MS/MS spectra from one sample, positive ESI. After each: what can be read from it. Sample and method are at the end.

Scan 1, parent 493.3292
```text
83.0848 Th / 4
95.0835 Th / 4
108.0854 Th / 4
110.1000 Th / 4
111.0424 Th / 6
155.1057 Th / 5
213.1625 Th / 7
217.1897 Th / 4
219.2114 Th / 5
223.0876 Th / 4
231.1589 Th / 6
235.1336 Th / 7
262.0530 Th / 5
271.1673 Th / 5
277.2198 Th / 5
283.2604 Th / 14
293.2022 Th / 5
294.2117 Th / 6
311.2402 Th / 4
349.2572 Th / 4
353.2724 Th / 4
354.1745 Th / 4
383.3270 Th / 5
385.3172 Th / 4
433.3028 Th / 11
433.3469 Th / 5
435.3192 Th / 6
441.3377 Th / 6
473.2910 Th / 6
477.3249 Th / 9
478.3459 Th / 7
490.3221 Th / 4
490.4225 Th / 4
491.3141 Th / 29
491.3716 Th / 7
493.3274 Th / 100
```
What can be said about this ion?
By mass alone: 83.0848 C6H11+. RT 8.9 min.

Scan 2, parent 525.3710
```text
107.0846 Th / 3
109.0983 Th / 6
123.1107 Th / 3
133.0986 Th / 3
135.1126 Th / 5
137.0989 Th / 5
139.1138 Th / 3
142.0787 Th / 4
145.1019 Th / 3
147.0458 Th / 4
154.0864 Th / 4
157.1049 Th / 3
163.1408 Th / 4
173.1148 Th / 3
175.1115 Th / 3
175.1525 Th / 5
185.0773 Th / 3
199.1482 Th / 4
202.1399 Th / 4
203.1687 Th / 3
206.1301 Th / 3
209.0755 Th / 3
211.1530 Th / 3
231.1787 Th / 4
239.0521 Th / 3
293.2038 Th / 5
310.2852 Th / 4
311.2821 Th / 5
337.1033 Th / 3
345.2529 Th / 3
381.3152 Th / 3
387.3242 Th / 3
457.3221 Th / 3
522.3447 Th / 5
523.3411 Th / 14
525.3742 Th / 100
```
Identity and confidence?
By mass alone: 154.0864 C8H12NO2+, 135.1126 C5H15N2O2+, 107.0846 C8H11+. RT 8.9 min.

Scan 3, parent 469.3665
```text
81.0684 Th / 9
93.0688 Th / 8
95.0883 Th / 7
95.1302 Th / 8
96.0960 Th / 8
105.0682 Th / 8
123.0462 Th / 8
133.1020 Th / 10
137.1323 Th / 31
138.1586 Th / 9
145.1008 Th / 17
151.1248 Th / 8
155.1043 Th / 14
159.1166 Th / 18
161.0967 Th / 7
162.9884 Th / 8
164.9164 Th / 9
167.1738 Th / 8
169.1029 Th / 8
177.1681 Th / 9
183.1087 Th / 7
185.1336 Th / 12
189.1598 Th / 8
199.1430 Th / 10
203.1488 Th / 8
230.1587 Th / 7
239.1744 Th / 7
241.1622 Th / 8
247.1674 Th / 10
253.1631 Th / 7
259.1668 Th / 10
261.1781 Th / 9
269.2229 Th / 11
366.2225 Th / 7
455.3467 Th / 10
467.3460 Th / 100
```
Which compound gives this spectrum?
Ion formula probably C31H49O3+. RT 9.0 min.

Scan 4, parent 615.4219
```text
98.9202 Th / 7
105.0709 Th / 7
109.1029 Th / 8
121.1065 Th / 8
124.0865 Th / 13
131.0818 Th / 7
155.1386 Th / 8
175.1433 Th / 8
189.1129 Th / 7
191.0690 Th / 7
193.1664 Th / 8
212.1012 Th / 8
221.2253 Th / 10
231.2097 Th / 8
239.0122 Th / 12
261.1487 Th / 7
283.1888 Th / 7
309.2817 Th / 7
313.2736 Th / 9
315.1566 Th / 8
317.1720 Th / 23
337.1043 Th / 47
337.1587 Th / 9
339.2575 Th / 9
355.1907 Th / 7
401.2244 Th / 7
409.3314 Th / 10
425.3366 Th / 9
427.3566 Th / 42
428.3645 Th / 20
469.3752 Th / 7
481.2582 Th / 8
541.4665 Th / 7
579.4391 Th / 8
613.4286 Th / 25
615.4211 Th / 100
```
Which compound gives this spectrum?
Ion formula probably C35H60NaO7+. RT 9.0 min.

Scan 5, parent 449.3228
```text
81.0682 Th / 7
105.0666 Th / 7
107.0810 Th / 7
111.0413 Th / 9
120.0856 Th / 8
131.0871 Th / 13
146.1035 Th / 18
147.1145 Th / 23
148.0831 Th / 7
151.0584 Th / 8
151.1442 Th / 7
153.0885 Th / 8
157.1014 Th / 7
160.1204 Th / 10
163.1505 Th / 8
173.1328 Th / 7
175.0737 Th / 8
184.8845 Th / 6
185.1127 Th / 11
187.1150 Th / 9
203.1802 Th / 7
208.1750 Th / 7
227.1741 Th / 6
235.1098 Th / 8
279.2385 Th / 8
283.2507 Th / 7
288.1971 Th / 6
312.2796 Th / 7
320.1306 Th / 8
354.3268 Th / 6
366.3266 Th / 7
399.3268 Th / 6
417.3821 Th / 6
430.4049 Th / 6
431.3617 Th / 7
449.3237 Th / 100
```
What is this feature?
By mass alone: 173.1328 C13H17+, 157.1014 C12H13+, 107.0810 C3H11N2O2+. RT 9.1 min.

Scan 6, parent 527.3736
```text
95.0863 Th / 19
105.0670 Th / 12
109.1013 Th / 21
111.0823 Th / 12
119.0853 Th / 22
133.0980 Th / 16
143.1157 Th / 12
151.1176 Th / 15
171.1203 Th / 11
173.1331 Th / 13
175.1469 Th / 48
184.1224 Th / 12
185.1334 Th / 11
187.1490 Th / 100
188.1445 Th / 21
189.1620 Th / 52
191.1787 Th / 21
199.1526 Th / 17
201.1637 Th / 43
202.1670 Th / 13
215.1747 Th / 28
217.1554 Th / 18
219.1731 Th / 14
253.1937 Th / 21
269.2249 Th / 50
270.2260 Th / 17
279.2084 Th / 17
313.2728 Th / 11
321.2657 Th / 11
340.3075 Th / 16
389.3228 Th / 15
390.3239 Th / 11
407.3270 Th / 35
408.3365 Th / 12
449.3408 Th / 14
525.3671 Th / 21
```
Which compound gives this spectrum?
By mass alone: 119.0853 C9H11+, 109.1013 C8H13+. RT 9.1 min.

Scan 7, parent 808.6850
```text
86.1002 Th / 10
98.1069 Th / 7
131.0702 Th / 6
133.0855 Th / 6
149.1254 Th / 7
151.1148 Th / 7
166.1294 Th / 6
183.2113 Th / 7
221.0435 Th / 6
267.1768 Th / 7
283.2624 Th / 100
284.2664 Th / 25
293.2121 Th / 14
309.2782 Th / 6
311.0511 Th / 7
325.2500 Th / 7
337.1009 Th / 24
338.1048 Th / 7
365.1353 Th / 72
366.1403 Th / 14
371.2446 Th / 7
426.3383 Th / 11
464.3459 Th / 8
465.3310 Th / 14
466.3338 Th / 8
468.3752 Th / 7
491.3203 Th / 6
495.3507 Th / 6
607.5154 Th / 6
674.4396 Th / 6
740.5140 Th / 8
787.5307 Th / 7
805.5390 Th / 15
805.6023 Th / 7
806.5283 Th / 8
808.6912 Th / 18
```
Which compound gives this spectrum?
By mass alone: 133.0855 C6H13O3+, 131.0702 C6H11O3+. RT 9.3 min.

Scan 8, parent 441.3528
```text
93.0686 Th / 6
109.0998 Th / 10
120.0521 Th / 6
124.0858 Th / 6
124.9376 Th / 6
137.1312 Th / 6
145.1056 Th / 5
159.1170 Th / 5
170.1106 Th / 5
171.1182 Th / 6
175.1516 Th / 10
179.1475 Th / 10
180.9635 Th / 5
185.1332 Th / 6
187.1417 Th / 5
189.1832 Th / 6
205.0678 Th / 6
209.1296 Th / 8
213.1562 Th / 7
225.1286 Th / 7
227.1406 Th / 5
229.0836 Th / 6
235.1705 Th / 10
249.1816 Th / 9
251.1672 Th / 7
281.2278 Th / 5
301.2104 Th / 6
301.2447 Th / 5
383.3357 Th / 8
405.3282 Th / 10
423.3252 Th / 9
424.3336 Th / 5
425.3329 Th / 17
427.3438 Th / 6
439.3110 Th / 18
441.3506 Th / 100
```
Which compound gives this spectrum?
By mass alone: 159.1170 C12H15+, 124.0858 C6H10N3+. RT 9.3 min.

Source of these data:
Organism: Homo sapiens
MS platform: maXis
Study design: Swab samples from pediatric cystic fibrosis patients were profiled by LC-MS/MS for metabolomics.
Method: maXis LC-MS/MS
Clinical group: pediatric cystic fibrosis
Title: Pediatric CF samples
MassIVE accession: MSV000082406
